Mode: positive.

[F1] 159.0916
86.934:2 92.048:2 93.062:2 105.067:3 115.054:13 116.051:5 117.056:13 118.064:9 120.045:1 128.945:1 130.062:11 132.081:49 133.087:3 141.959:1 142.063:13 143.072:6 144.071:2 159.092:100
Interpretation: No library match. Candidate ion formulas, none certain: C10H11N2+ 0.98. If right, neutral C10H10N2, [M+H]+. Precursor loses NH3 to 142.063, HCN to 132.081. Small ions: 132.081 C9H10N+, 118.064 C8H8N+, 115.054 C9H7+. Eluted at 0.9 min.

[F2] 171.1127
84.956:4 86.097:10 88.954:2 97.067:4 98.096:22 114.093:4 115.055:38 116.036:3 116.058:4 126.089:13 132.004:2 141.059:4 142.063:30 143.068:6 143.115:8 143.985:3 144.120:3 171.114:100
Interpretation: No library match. No formula scored well. Small ions: 98.096 C6H12N+, 86.097 C5H12N+. Eluted at 0.9 min.

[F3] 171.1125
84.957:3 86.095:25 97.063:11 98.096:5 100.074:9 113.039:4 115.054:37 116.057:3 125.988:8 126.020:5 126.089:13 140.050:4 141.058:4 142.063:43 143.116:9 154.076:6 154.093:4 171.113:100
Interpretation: C8H15N2O2+; most likely C8H14N2O2 as [M+H]+. No structure assigned. Eluted at 0.9 min.

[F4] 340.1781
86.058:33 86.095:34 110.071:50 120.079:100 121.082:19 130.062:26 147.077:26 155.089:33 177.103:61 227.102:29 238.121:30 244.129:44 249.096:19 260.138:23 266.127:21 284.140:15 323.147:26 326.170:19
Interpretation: [M+H]+ of C18H21N5O2; best candidate, uncertain: Alogliptin, Cn1c(=O)cc(N2CCCC(N)C2)n(Cc2ccccc2C#N)c1=O. This scan alone may not settle the call. (p = 0.55). Eluted at 0.9 min.
Structure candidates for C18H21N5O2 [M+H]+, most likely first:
  Alogliptin, Cn1c(=O)cc(N2CCCC(N)C2)n(Cc2ccccc2C#N)c1=O (0.55)
  not listed (0.45)

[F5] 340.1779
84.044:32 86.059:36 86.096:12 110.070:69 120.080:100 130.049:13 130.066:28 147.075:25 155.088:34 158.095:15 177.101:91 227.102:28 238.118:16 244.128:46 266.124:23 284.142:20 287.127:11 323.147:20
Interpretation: [M+H]+ of C18H21N5O2; best candidate, uncertain: Alogliptin, Cn1c(=O)cc(N2CCCC(N)C2)n(Cc2ccccc2C#N)c1=O. This scan alone may not settle the call. (p = 0.53). Eluted at 0.9 min.
Structure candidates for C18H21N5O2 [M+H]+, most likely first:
  Alogliptin, Cn1c(=O)cc(N2CCCC(N)C2)n(Cc2ccccc2C#N)c1=O (0.53)
  not listed (0.47)

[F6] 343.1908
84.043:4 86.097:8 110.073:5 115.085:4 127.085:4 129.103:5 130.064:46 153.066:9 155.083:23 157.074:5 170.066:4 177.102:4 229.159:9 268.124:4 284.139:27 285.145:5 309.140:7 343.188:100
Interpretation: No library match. No formula scored well. Small ions: 130.064 C9H8N+, 115.085 C5H11N2O+. Eluted at 0.9 min.

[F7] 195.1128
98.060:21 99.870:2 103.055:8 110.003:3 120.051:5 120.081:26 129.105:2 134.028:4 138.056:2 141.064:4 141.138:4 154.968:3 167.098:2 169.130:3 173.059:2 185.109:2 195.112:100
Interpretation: Best ion formula, uncertain: C10H15N2O2+. (p = 0.85). Eluted at 0.9 min.

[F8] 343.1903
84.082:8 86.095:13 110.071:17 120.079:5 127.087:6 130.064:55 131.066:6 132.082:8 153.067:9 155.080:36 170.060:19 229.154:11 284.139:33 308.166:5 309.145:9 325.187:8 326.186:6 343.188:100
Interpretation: Best ion formula, uncertain: C17H23N6O2+. This scan alone may not settle the call. (p = 0.62). Eluted at 0.9 min.
Structure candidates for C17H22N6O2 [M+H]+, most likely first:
  NC(N)=NCCCC1NC(=O)C(Cc2c[nH]c3ccccc23)NC1=O (0.33)
  not listed (0.67)

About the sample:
Source given for the study: Homo sapiens
Mass spectrometer: maXis
Medium: brain heart infusion broth
Method: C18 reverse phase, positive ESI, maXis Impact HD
Material: culture supernatant
Setting: anaerobic
Extract: SPE, 100% methanol elution
Strain: Lactobacillus gasseri EX336960VC16
Dataset: HMP cultures full set
Keywords: bacteria, cultures, gut
